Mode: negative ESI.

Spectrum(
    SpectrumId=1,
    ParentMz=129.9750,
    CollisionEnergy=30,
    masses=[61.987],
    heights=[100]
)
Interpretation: Reads as inorganic or metal-containing ion. Confidence 0.65. RT 583 s.

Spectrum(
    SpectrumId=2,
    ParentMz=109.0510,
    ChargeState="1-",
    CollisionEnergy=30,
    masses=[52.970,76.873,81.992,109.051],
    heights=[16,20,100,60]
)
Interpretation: Ion formula probably C3H9O4-. This scan alone may not settle the call. Some main peaks are unassigned, so the spectrum may be mixed. RT 586 s.

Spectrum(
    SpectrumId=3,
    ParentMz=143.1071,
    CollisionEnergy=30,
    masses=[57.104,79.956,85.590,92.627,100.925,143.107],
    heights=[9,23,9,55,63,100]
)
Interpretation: Reads as inorganic or metal-containing ion. This scan alone may not settle the call. Confidence 0.78. RT 592 s.

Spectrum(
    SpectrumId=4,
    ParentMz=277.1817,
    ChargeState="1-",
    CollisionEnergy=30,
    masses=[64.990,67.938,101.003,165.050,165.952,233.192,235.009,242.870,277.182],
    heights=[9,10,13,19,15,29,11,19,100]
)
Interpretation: Ion formula probably C17H25O3-. This scan alone may not settle the call. RT 592 s.

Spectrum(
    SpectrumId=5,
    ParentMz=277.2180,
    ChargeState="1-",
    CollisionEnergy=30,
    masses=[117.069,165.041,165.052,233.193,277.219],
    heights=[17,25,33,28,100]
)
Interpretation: Ion formula probably C18H29O2-. This scan alone may not settle the call. RT 595 s.

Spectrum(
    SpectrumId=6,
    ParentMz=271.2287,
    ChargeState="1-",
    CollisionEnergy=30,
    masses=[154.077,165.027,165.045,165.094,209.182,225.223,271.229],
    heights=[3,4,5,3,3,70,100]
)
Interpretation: Ion formula probably C16H31O3-. Class: Fatty Acyls. Confidence 0.82. RT 595 s.
Peaks: 271.229 precursor; 225.223 C15H29O-

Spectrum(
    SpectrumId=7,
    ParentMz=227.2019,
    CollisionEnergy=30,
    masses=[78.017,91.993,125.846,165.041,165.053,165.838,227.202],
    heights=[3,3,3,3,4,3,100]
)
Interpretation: Ion formula probably C14H27O2-. RT 597 s.

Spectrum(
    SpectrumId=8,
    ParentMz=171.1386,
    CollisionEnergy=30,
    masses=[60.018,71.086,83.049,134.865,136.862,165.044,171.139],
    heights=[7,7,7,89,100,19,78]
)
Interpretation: Ion formula probably C10H19O2-. This scan alone may not settle the call. Some main peaks are unassigned, so the spectrum may be mixed. The spectrum may be mixed. RT 598 s.

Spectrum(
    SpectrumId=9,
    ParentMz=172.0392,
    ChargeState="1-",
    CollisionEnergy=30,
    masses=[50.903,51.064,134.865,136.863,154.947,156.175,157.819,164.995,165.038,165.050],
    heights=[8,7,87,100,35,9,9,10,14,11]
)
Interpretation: Reads as inorganic or metal-containing ion. Confidence 0.80. The spectrum may be mixed. RT 599 s.

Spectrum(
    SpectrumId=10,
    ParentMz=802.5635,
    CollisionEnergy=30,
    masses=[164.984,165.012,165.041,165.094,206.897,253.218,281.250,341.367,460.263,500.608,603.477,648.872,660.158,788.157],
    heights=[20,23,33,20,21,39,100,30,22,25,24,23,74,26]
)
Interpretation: Likely the lipid PC 34:2 (C42H80NO8P, [M+HCOO]-). This scan alone may not settle the call. Confidence 0.75. RT 601 s.
Peaks: 603.477 C34H68O6P-; 460.263 C23H41O7P-•; 281.250 C18H33O2-; 253.218 C16H29O2-; 165.041 C5H9O6-

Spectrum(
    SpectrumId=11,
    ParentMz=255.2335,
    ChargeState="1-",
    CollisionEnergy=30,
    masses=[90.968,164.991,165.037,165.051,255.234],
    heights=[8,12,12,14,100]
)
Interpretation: Ion formula probably C16H31O2-. May be an in-source fragment. RT 601 s.

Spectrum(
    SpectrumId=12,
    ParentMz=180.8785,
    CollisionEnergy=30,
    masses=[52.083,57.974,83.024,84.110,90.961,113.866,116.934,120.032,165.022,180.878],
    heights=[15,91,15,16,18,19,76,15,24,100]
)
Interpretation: Reads as inorganic or metal-containing ion. This scan alone may not settle the call. Confidence 0.78. RT 605 s.

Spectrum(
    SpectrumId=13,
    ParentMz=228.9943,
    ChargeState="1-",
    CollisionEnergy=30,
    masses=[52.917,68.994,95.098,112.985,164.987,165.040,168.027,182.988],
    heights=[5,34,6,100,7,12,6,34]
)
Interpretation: Ion formula probably C4H3F6O4-. This scan alone may not settle the call. RT 607 s.

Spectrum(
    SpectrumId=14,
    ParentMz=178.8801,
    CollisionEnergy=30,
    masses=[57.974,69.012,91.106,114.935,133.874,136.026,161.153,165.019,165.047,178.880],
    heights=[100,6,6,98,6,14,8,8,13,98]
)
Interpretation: Reads as inorganic or metal-containing ion. Confidence 0.80. RT 607 s.

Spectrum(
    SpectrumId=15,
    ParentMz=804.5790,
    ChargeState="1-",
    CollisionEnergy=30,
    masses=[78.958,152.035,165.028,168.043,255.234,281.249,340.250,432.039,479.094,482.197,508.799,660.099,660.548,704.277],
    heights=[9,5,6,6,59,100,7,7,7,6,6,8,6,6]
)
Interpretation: Likely the lipid PC 34:1 (C42H82NO8P, [M+HCOO]-). Confidence 0.85. RT 612 s.
Peaks: 340.250 C19H34NO4-; 281.249 C18H33O2-; 255.234 C16H31O2-; 152.035 C7H6NO3-

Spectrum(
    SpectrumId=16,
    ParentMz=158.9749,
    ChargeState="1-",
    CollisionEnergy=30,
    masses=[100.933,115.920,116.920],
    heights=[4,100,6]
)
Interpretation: Reads as inorganic or metal-containing ion. Confidence 0.80. RT 626 s.

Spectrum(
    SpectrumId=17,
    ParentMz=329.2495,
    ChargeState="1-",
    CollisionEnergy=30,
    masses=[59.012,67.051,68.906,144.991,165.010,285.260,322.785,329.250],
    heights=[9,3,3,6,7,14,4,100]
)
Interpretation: Ion formula probably C22H33O2-. RT 626 s.

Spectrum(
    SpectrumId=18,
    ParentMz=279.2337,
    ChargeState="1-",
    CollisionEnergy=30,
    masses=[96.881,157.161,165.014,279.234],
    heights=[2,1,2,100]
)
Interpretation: Ion formula probably C18H31O2-. RT 626 s.

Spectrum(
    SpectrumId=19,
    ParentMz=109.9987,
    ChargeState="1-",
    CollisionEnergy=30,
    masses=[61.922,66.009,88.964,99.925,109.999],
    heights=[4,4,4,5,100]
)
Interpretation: Reads as inorganic or metal-containing ion. Confidence 0.65. RT 626 s.

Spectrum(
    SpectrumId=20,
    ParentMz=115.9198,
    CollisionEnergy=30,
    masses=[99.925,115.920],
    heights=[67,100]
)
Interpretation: Reads as inorganic or metal-containing ion. Confidence 0.80. RT 630 s.

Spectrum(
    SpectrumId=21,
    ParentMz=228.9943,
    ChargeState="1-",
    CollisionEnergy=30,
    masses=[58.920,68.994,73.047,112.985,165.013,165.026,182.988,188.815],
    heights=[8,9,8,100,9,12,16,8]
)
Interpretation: Ion formula probably C4H3F6O4-. This scan alone may not settle the call. RT 634 s.

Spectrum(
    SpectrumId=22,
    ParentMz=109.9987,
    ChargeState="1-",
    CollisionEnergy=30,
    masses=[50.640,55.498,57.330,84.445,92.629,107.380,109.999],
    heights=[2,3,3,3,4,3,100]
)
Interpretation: Reads as inorganic or metal-containing ion. This scan alone may not settle the call. Confidence 0.78. RT 634 s.

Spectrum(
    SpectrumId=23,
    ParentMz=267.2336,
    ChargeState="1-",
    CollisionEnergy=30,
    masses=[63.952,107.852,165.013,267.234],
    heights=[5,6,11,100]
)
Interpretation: Ion formula probably C17H31O2-. RT 641 s.

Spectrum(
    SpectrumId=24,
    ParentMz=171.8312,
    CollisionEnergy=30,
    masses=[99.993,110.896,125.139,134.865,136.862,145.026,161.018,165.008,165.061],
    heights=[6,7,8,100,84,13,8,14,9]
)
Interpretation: Reads as inorganic or metal-containing ion. This scan alone may not settle the call. Confidence 0.78. The spectrum may be mixed. RT 649 s.

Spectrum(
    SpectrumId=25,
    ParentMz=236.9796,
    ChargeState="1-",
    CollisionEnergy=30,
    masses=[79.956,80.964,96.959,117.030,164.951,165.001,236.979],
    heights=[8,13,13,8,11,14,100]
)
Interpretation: Reads as inorganic or metal-containing ion. Confidence 0.65. RT 650 s.

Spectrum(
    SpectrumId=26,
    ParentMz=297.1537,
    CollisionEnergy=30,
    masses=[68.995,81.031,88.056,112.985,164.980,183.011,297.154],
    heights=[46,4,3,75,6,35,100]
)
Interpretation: Composition C16H25O3S-; not identified further. This scan alone may not settle the call. The spectrum may be mixed. RT 652 s.

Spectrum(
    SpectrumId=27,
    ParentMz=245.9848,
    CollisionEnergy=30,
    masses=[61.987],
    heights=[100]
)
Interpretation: Reads as inorganic or metal-containing ion. This scan alone may not settle the call. Confidence 0.78. RT 654 s.

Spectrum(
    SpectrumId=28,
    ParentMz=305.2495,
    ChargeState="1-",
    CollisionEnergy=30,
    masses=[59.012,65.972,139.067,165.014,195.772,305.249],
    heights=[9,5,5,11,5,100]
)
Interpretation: Composition C20H33O2-; not identified further. This scan alone may not settle the call. RT 654 s.

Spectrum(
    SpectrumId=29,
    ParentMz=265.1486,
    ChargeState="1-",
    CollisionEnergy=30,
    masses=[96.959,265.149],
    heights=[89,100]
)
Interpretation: Composition C12H25O4S-; not identified further. This scan alone may not settle the call. RT 656 s.

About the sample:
Organism or sample type: Homo sapiens
MS platform: Thermo Q Exactive Orbitrap
Strain: 5637 bladder cancer cell line
Material: cultured cells
Method: negative mode, reversed phase
Time: 24 h
Run details: sample source: T24 cells; chromatography: Reversed phase; Acquity UPLC HSS T3 (150 x 2.1mm,1.8um)
Title: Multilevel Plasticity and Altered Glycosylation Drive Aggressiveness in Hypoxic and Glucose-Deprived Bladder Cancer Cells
